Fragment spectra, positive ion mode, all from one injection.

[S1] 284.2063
239.1480 100 [C10H23O6+ loss of C2H7N] / 133.0853 62 [C6H13O3+] / 89.0591 39 [C4H9O2+] / 177.1113 14 / 151.0957 9 [C6H15O4+] / 195.1220 6 [C8H19O5+ loss of C4H11NO] / 266.0996 5
Result: [M+NH4]+ of C12H26O6; best candidate, uncertain: 3,6,9,12,15-Pentaoxaheptadecan-1-ol, CCOCCOCCOCCOCCOCCO. Class: Organooxygen compounds. Confidence 0.54. Retention 128 s.
Possible structures for C12H26O6 [M+NH4]+ (probability): 3,6,9,12,15-Pentaoxaheptadecan-1-ol, CCOCCOCCOCCOCCOCCO (0.54); none of these (0.46)

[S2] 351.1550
351.1526 100 [precursor] / 319.1267 21 [C16H19N2O5+ loss of CH4O] / 333.1422 15 [C17H21N2O5+ loss of H2O] / 333.1052 9 / 305.1093 4 / 291.1318 3 [C15H19N2O4+ loss of C2H4O2] / 315.1309 3 / 305.1470 2 [C16H21N2O4+ loss of CH2O2] / 334.1265 2 [C17H20NO6+ loss of NH3] / 277.1161 2 [C14H17N2O4+ loss of C3H6O2] / 289.1530 2 [C16H21N2O3+ loss of CH2O3] / 323.1254 2 / 334.0887 2 / 307.1308 2 / 306.1322 1 [C16H20NO5+ loss of CH3NO] / 245.0939 1 / 291.0953 1 [C14H15N2O5+ loss of C3H8O] / 307.1600 1
Result: Tentative composition C17H23N2O6+. Confidence 0.75. Retention 148 s.

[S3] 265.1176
265.1178 100 [precursor] / 247.1426 44 / 247.1069 38 [C13H15N2O3+ loss of H2O] / 237.1222 20 [C12H17N2O3+ loss of CO] / 120.0801 13 [C8H10N+] / 219.1130 6 / 203.1173 4 [C12H15N2O+ loss of CH2O3] / 233.1274 2
Result: Ion formula C13H17N2O4+; adduct and structure open. Confidence 0.99. Retention 153 s.

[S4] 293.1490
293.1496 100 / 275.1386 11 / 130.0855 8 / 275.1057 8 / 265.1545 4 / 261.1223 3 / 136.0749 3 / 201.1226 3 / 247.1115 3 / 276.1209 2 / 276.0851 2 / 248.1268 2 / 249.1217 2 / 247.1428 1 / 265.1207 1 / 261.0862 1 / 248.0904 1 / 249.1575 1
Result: Tentative composition C15H21N2O4+. Retention 165 s.

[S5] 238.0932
178.0715 100 [C7H8N5O+ loss of C2H4O2] / 238.0896 34 [precursor] / 220.0955 20 / 206.0657 9 [C8H8N5O2+ loss of CH4O] / 220.0594 9 / 192.1009 9
Result: Tentative composition C9H12N5O3+. Confidence 0.67. Retention 118 s.
Possible structures for C9H11N5O3 [M+H]+ (probability): COC(=O)C(C)Nc1nc2nc[nH]c2c(=O)[nH]1 (in silico) (0.14); none of these (0.86)

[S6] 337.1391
337.1380 100 [precursor] / 319.1275 24 [C16H19N2O5+ loss of H2O] / 305.1120 16 [C15H17N2O5+ loss of CH4O] / 190.1064 15 [C8H16NO4+] / 291.1322 9 [C15H19N2O4+ loss of CH2O2] / 319.1639 7 / 277.1185 6 / 287.1010 6 [C15H15N2O4+ loss of CH6O2] / 319.0912 5 / 320.1119 4 [C16H18NO6+ loss of NH3] / 301.1157 3 [C16H17N2O4+ loss of 2 H2O] / 259.1077 3 / 263.1052 3 / 273.1169 3 / 104.0522 3 / 120.0802 3 [C8H10N+] / 292.1148 3 / 305.1478 3
Result: Tentative composition C16H21N2O6+. Confidence 0.81. Retention 170 s.

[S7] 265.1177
265.1180 100 [precursor] / 247.1065 48 [C13H15N2O3+ loss of H2O] / 247.1411 9 / 229.0963 6 [C13H13N2O2+ loss of 2 H2O] / 219.1140 2
Result: Ion C13H17N2O4+, likely [M+H]+ of C13H16N2O4; structure open. Confidence 0.74. Retention 138 s.

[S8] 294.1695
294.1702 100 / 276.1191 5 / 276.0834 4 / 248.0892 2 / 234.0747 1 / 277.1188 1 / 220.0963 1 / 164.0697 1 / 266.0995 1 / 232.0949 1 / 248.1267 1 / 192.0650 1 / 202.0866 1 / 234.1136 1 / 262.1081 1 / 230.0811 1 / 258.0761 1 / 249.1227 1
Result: Losses from the precursor: C2H6O to 248.1267. No formula scored well. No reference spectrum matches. Retention 144 s.

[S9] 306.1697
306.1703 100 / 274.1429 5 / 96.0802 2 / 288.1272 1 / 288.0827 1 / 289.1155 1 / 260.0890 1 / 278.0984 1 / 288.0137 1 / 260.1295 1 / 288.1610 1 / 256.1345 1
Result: Losses from the precursor: CH4O to 274.1429. Tentative formulas, best first: C17H24NO4+ (32% of fragment height). Top candidate: [M+H]+ of C17H23NO4. Assuming C17H24NO4+: peaks explained: 274.1429 C16H20NO3+, 96.0802 C6H10N+. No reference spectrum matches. Retention 123 s.

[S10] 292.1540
292.1529 100 [precursor] / 274.1425 7 [C16H20NO3+ loss of H2O] / 274.1042 4 / 246.1094 1 / 96.0800 1 [C6H10N+] / 117.0535 1 [C5H9O3+] / 264.1222 1 [C14H18NO4+ loss of C2H4] / 246.0757 1 / 248.1268 1 [C14H18NO3+ loss of C2H4O] / 180.1010 1 [C10H14NO2+] / 274.0714 1 / 275.1375 1 / 264.0843 1 / 172.1319 1 [C9H18NO2+]
Result: Tentative composition C16H22NO4+. Confidence 0.59. Retention 118 s.

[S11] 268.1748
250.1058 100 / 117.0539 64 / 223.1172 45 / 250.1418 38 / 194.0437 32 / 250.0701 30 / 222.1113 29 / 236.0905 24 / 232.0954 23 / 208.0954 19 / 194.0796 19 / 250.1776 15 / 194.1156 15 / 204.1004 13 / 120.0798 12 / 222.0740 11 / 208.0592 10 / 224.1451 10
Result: Ion formula C11H26NO6+; adduct and structure open. A better scan would help confirm this. Retention 152 s.

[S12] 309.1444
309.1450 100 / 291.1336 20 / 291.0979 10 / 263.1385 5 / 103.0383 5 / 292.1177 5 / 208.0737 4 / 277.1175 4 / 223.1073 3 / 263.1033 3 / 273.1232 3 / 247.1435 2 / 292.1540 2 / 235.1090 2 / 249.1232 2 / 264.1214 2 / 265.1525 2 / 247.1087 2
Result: Losses from the precursor: NH3 to 292.1177, H2O to 291.1336, CH4O to 277.1175, CH2O2 to 263.1385. Low-mass fragments fit 103.0383 C4H7O3+. No formula scored well. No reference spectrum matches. Retention 139 s.

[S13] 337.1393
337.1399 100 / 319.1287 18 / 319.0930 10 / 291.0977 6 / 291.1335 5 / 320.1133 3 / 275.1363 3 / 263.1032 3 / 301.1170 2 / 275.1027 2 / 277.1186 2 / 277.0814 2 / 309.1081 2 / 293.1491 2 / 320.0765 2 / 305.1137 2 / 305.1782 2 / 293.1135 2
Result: Losses from the precursor: 2 H2O to 301.1170, CO2 to 293.1491, CH2O2 to 291.1335. No formula scored well. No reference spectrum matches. Retention 99 s.

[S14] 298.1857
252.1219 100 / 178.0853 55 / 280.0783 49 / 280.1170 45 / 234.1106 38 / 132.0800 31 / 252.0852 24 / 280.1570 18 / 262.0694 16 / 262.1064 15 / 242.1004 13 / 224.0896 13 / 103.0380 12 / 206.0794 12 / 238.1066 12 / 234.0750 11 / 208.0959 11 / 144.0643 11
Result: Tentative composition C12H28NO7+. This spectrum alone may not be enough to confirm it. Retention 98 s.

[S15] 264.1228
264.1212 100 [precursor] / 246.1109 12 [C14H16NO3+ loss of H2O] / 218.1163 2 [C13H16NO2+ loss of CH2O2] / 246.0745 1 / 222.1124 1 / 218.0808 1 [C12H12NO3+ loss of C2H6O] / 220.1333 1 / 236.0913 1 [C12H14NO4+ loss of C2H4] / 247.1079 1 / 236.1287 1 / 219.1133 1 / 246.1493 1 / 232.0979 1
Result: Tentative composition C14H18NO4+. This ion alone may not settle the call. Confidence 0.76. Retention 101 s.

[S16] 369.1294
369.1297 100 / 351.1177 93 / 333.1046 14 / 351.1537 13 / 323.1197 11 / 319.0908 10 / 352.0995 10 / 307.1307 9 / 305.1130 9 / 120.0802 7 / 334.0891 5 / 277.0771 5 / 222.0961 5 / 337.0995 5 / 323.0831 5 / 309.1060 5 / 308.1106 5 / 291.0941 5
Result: Losses from the precursor: H2O to 351.1177. Low-mass fragments fit 120.0802 C8H10N+. Tentative formulas, best first: C16H21N2O8+ (48% of fragment height). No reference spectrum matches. Retention 97 s.

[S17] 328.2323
133.0853 100 [C6H13O3+] / 283.1740 85 [C12H27O7+ loss of C2H7N] / 89.0591 71 [C4H9O2+] / 177.1114 33 [C8H17O4+] / 239.1480 10 [C10H23O6+ loss of C4H11NO] / 195.1219 10 [C8H19O5+] / 284.1776 8 / 107.0697 5 [C4H11O3+] / 134.0886 5 / 151.0957 4 [C6H15O4+]
Result: Ion C14H34NO7+, likely [M+NH4]+ of C14H30O7; structure open. Class: Organooxygen compounds. Confidence 0.89. Retention 155 s.
Possible structures for C14H30O7 [M+NH4]+ (probability): CCOCCOCCOCCOCCOCCOCCO (0.61); none of these (0.39)

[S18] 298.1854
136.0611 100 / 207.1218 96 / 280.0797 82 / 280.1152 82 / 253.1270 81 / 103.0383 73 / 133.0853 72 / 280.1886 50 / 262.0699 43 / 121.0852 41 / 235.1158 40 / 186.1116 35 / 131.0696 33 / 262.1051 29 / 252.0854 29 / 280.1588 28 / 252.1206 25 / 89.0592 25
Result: Ion formula C12H28NO7+; adduct and structure open. A better scan would help confirm this. Retention 131 s.

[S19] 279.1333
279.1332 100 [precursor] / 147.0911 21 [C9H11N2+] / 261.1223 14 [C14H17N2O3+ loss of H2O] / 262.1062 6 [C14H16NO4+ loss of NH3] / 233.1306 4 / 247.1073 4 [C13H15N2O3+ loss of CH4O] / 234.1112 4 [C13H16NO3+ loss of CH3NO] / 261.1596 3 / 261.0867 3 / 247.1435 3 / 235.1432 3 [C13H19N2O2+ loss of CO2] / 216.1013 3 [C13H14NO2+ loss of CH5NO2] / 251.1401 2 / 218.1170 2 [C13H16NO2+ loss of CH3NO2] / 251.1054 2 / 229.0963 2 [C13H13N2O2+ loss of CH6O2] / 233.0794 2 [C13H13O4+ loss of CH6N2] / 262.1436 1
Result: Ion C14H19N2O4+, likely [M+H]+ of C14H18N2O4; structure open. Confidence 0.77. Retention 168 s.

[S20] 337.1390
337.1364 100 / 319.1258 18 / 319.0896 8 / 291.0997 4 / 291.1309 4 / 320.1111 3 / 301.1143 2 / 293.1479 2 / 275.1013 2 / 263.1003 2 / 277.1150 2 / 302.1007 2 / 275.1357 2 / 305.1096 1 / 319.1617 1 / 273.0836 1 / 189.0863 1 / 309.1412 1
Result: Tentative composition C16H21N2O6+. Retention 108 s.

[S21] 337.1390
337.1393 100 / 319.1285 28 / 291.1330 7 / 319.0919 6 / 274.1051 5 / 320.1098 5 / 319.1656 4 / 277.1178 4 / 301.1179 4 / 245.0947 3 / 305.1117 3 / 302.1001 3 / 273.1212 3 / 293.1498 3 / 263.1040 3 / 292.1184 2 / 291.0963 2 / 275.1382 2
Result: Tentative composition C16H21N2O6+. Retention 145 s.

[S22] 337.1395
337.1379 100 [precursor] / 319.1271 18 [C16H19N2O5+ loss of H2O] / 319.0904 8 / 291.0997 5 / 291.1301 5 / 320.1108 3 [C16H18NO6+ loss of NH3] / 277.1167 2 [C14H17N2O4+ loss of C2H4O2] / 293.1485 2 [C15H21N2O4+ loss of CO2] / 275.1372 2 [C15H19N2O3+ loss of CH2O3] / 301.1163 2 [C16H17N2O4+ loss of 2 H2O] / 275.1016 2 [C14H15N2O4+ loss of C2H6O2] / 292.1168 2 [C15H18NO5+ loss of CH3NO] / 293.1114 2 [C14H17N2O5+ loss of C2H4O] / 189.0867 2 [C7H13N2O4+] / 309.1428 2 [C15H21N2O5+ loss of CO] / 263.1007 2 [C13H15N2O4+ loss of C3H6O2] / 309.1082 1 / 274.1056 1 [C15H16NO4+ loss of CH5NO2]
Result: Tentative composition C16H21N2O6+. Confidence 0.85. Retention 109 s.

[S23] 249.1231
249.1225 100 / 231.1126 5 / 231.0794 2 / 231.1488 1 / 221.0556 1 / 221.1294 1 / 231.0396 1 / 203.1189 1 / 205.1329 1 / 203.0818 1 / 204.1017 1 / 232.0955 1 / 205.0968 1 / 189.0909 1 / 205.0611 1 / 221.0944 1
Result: Ion C13H17N2O3+, likely [M+H]+ of C13H16N2O3; structure open. Retention 124 s.

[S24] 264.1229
264.1214 100 [precursor] / 246.1111 11 [C14H16NO3+ loss of H2O] / 218.1161 2 [C13H16NO2+ loss of CH2O2] / 218.0800 2 [C12H12NO3+ loss of C2H6O] / 246.0745 2 / 236.0905 1 [C12H14NO4+ loss of C2H4] / 220.1333 1 / 247.0357 1 / 247.1087 1 / 222.1119 1 [C12H16NO3+ loss of C2H2O] / 196.0966 1 [C10H14NO3+ loss of C4H4O] / 144.0654 1 [C6H10NO3+] / 246.1513 1 / 222.0769 1 / 236.1282 1 / 232.0975 1 / 176.1067 1 [C11H14NO+ loss of C3H4O3]
Result: Ion C14H18NO4+, likely [M+H]+ of C14H17NO4; structure open. Confidence 0.71. Retention 97 s.

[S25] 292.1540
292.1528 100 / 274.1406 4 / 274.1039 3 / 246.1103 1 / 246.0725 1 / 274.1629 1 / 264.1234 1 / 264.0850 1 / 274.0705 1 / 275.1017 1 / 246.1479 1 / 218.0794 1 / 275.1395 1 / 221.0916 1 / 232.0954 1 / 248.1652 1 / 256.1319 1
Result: Tentative composition C16H22NO4+. Retention 114 s.

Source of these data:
Source given for the study: environmental samples
MS platform: LTQ Orbitrap Elite
Study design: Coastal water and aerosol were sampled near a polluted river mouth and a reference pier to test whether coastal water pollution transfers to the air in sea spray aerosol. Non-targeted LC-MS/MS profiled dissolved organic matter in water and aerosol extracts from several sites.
Material: seawater or river water
Method: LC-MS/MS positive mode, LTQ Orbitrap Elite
Site: Imperial Beach
Setting: surf zone
Extract: PPL solid-phase extraction
Latitude and longitude as deposited: 32.58 N, 117.13 W
Study: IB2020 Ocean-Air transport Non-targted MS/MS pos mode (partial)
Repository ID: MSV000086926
